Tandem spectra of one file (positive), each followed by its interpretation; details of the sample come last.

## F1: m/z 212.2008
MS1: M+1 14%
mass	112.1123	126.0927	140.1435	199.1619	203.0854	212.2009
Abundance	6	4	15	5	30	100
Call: Tentative composition C13H26NO+. RT = 1716 s CE 21.

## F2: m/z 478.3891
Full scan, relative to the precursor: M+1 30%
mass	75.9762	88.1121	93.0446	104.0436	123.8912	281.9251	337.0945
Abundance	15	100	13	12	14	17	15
label	-	C5H14N+	-	-	-	-	-
Call: Tentative composition C29H52NO4+. Class: Steroids and steroid derivatives. RT = 1713 s CE 21.

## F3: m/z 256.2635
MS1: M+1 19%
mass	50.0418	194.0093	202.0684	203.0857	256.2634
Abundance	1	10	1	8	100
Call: Tentative composition C16H34NO+. RT = 1718 s CE 21.

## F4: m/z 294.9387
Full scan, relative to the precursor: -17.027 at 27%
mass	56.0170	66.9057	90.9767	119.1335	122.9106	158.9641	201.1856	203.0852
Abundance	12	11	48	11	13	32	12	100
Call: Reads as salt cluster ion (C4O4F6Na3+). RT = 1715 s CE 21.

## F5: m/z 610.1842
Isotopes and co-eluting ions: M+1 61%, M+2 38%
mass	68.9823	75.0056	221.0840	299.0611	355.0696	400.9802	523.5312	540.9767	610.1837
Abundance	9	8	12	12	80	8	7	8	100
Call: Reads as siloxane background ion. A better scan would help confirm this. RT = 1715 s CE 21.

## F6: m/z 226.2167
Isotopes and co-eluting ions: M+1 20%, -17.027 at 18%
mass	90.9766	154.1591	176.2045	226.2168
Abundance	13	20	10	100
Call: Tentative composition C14H28NO+. A better scan would help confirm this. RT = 1718 s CE 21.

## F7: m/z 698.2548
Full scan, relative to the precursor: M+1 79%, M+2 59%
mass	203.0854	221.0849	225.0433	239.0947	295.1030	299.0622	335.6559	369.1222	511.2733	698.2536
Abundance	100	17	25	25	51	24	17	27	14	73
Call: Reads as siloxane background ion. A better scan would help confirm this. RT = 1718 s CE 21.

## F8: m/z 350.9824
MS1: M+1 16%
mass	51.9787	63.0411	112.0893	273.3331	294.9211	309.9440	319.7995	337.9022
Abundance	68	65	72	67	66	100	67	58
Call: Reads as inorganic or metal-containing ion. RT = 1719 s CE 21.

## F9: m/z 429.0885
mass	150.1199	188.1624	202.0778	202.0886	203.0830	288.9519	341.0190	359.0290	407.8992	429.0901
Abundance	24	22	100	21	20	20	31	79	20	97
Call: Reads as siloxane background ion. The spectrum may be mixed. RT = 1712 s CE 21.

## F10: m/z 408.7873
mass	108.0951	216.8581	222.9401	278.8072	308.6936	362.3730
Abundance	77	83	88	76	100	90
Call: Reads as inorganic or metal-containing ion. RT = 1720 s CE 21.

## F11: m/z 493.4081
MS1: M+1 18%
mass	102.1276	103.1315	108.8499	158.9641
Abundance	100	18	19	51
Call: [M+H]+ of C30H53NO4; a weak lead is CCCCCCNC(=O)CCC(C)C1CCC2C3C(O)CC4CC(O)CCC4(C)C3CC(O)C12C or something close to it. The selected precursor is its M+1 isotope peak. RT = 1714 s CE 21.

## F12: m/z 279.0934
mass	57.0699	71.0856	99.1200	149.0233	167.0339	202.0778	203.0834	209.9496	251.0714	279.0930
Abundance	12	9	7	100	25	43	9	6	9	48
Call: Formula: undetermined. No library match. The spectrum may be mixed. RT = 1712 s CE 21.

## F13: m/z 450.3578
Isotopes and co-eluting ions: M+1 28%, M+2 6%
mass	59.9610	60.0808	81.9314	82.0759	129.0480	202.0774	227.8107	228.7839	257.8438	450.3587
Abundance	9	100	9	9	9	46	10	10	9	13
label	-	C3H10N+	-	-	-	-	-	-	-	precursor
Call: Tentative composition C27H48NO4+. A better scan would help confirm this. RT = 1712 s CE 21.

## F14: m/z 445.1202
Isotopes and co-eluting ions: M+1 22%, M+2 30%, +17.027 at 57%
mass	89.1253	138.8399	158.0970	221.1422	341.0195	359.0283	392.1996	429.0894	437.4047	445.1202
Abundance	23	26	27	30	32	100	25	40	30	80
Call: Reads as siloxane background ion. A better scan would help confirm this. RT = 1714 s CE 21.

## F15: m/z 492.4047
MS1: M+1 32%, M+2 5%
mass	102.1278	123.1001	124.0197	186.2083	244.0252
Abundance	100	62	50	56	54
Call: Tentative composition C30H54NO4+. A better scan would help confirm this. Some main peaks are unassigned, so the spectrum may be mixed. RT = 1719 s CE 21.

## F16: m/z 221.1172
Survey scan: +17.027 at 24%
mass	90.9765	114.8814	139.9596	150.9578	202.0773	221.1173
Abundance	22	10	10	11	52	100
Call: Tentative composition C13H17O3+. Possibly formed in the source. RT = 1712 s CE 21.

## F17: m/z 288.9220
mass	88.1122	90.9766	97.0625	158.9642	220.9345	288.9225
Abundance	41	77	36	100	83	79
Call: Reads as inorganic or metal-containing ion. RT = 1716 s CE 21.

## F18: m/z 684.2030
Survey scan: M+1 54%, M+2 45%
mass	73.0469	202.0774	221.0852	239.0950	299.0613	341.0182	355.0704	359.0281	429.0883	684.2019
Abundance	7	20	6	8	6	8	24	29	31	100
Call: Reads as siloxane background ion. RT = 1711 s CE 21.

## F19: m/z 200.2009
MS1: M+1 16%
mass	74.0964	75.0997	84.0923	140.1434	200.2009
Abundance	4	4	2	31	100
label	C4H12N+	-	-	C9H18N+ (C3H8O lost)	precursor
Call: C12H26NO+; most likely C12H25NO as [M+H]+. No structure assigned. RT = 1714 s CE 21.

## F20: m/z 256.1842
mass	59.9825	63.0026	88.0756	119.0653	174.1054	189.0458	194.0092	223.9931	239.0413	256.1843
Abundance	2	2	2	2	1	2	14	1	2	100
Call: Formula: undetermined. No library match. The spectrum may be mixed. RT = 1710 s CE 21.

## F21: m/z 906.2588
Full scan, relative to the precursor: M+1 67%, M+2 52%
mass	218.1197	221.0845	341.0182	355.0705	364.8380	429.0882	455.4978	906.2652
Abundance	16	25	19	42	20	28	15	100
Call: Reads as siloxane background ion. RT = 1717 s CE 21.

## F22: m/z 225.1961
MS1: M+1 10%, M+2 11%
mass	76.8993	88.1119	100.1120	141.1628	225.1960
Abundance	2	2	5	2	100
label	-	C5H14N+	C6H14N+	C10H21+ (C3H4N2O lost)	precursor
Call: C13H25N2O+; most likely C13H24N2O as [M+H]+. No structure assigned. RT = 1711 s CE 21.
Structure candidates for C13H24N2O [M+H]+, most likely first: Dicyclohexylurea, O=C(NC1CCCCC1)NC1CCCCC1 0.36; none of these 0.64

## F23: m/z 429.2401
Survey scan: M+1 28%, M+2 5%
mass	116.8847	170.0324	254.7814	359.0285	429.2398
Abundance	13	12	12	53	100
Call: Reads as siloxane background ion. A better scan would help confirm this. RT = 1715 s CE 21.

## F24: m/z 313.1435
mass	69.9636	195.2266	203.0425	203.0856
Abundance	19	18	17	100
label	-	-	-	C16H11+
Call: Tentative composition C19H21O4+. RT = 1717 s CE 21.

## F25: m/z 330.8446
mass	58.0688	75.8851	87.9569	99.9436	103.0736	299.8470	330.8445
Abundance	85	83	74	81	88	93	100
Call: Reads as inorganic or metal-containing ion. RT = 1714 s CE 21.

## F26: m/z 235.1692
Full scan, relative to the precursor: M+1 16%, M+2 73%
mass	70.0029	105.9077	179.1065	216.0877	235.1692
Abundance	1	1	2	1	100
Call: Tentative composition C15H23O2+. RT = 1718 s CE 21.

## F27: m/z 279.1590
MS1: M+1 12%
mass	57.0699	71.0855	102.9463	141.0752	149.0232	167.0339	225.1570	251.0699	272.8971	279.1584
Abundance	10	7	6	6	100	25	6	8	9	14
label	C4H9+	C5H11+	-	-	C8H5O3+	C8H7O4+	-	-	-	precursor
Call: Tentatively MEHP, CCCCC(CC)COC(=O)c1ccccc1C(=O)O (C16H22O4, [M+H]+). Class: Benzene and substituted derivatives. RT = 1716 s CE 21.
Structure candidates for C16H22O4 [M+H]+, most likely first: MEHP, CCCCC(CC)COC(=O)c1ccccc1C(=O)O 0.65; Octyl hydrogen phthalate, CCCCCCCCOC(=O)c1ccccc1C(=O)O 0.04; none of these 0.31

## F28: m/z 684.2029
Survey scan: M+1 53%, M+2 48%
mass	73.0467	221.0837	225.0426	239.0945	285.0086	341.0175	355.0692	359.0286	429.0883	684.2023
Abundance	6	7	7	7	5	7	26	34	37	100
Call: Reads as siloxane background ion. RT = 1720 s CE 21.

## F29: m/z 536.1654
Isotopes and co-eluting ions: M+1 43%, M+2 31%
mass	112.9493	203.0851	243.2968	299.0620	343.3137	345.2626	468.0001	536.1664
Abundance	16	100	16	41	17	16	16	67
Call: Reads as siloxane background ion. A better scan would help confirm this. RT = 1716 s CE 21.

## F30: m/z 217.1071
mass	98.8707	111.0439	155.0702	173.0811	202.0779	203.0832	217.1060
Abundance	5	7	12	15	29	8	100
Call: Tentative composition C10H17O5+. The call may need more than this one scan. RT = 1713 s CE 21.

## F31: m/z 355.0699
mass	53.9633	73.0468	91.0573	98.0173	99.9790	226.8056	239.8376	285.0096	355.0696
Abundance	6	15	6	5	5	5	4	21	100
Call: Reads as siloxane background ion. RT = 1718 s CE 21.

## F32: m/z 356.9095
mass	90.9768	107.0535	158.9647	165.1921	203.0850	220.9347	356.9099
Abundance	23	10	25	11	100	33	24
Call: Reads as inorganic or metal-containing ion. RT = 1715 s CE 21.

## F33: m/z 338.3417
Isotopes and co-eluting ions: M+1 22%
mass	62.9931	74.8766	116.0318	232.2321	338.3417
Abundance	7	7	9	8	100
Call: Tentative composition C22H44NO+. A better scan would help confirm this. RT = 1715 s CE 21.

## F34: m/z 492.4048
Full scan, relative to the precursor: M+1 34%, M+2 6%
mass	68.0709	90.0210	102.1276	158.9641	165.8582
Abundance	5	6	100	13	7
label	-	-	C6H16N+	-	-
Call: Tentative composition C30H54NO4+. RT = 1714 s CE 21.

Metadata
Source: Homo sapiens; human cytomegalovirus
Instrument: Thermo Orbitrap Exploris 240
Study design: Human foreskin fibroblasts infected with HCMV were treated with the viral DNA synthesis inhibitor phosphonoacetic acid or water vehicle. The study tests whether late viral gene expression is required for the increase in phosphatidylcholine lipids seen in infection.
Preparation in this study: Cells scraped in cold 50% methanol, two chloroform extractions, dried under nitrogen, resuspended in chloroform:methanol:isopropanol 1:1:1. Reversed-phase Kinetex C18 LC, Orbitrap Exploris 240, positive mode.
This injection: material: cultured primary fibroblast cells; strain: primary human foreskin fibroblasts (HFF); time: 72 hours post infection; treatment: HCMV infection with vehicle (water); method: positive mode, reversed phase C18
Dataset: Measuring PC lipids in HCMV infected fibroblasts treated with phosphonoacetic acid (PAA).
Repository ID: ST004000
